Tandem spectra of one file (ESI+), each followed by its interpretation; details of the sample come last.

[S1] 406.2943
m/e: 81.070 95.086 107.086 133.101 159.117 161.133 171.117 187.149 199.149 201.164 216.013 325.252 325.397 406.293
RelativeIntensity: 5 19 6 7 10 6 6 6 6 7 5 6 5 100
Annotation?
Tentative composition C24H40NO4+. Eluted at 5.5 min.
Fragment ions: 81.070 C6H9+ | 95.086 C7H11+ | 107.086 C8H11+ | 133.101 C10H13+ | 159.117 C12H15+ | 161.133 C12H17+ | 171.117 C13H15+ | 199.149 C15H19+ | 201.164 C15H21+ | 325.252 C23H33O+ (loss of CH7NO3) | 406.293 C24H40NO4+ precursor

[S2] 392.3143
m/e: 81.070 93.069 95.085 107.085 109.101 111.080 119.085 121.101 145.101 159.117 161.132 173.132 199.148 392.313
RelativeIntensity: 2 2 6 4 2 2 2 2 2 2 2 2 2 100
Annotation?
Formula candidates: C24H42NO3+ (96% of fragment height). The first would be C24H41NO3 as [M+H]+. Under C24H42NO3+: fragment formulas: 199.148 C15H19+, 173.132 C13H17+, 161.132 C12H17+, 159.117 C12H15+, 145.101 C11H13+, 121.101 C9H13+, 119.085 C9H11+, 111.080 C7H11O+, 109.101 C8H13+, 107.085 C8H11+, 95.085 C7H11+, 93.069 C7H9+, 81.070 C6H9+. Eluted at 5.8 min.

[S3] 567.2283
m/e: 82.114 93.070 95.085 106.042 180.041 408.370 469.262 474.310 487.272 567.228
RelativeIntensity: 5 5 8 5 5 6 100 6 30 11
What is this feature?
Precursor loses SO3 to 487.272. Fragments with one fitting formula: 95.085 C7H11+. Eluted at 4.9 min.

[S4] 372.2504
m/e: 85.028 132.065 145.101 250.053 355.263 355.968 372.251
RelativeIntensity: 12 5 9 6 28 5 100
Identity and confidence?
The ion is C21H35NNaO3+. This ion alone may not settle the call. Eluted at 5.9 min.

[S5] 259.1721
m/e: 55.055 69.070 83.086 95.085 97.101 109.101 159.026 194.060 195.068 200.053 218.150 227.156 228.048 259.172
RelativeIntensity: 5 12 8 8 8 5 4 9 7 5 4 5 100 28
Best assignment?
Fragments with one fitting formula: 109.101 C8H13+, 97.101 C7H13+, 95.085 C7H11+, 83.086 C6H11+, 69.070 C5H9+, 55.055 C4H7+. Eluted at 5.6 min.

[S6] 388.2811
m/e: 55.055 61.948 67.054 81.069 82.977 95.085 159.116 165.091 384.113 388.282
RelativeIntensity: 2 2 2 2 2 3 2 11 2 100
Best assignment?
Fragments with one fitting formula: 95.085 C7H11+, 81.069 C6H9+, 67.054 C5H7+, 55.055 C4H7+. Eluted at 6.4 min.

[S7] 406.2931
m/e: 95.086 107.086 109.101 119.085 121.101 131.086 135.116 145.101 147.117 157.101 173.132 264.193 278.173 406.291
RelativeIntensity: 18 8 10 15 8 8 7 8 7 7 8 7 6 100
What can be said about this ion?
Fragments with one fitting formula: 173.132 C13H17+, 157.101 C12H13+, 147.117 C11H15+, 145.101 C11H13+, 135.116 C10H15+, 131.086 C10H11+, 121.101 C9H13+, 119.085 C9H11+, 109.101 C8H13+, 107.086 C8H11+, 95.086 C7H11+. Formula candidates: C24H40NO4+ (82% of fragment height). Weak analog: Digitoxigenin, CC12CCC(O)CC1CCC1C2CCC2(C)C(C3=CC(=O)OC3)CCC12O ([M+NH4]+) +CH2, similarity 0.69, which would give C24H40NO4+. Eluted at 6.1 min.

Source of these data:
Species: Mus musculus
Acquired on: Q Exactive
Study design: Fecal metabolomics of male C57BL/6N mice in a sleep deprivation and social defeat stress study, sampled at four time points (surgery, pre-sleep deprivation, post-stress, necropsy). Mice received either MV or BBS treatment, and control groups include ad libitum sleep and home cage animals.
Time: surgery
Sleep: ad libitum
Method: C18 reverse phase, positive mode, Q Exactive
Strain: C57BL/6N
Treatment: BBS (control)
Extract: methanol-water (1:1)
Latitude and longitude as deposited: 42.06 N, 87.67 W
Material: stool
Title: ONR Primary - Stool
Accession: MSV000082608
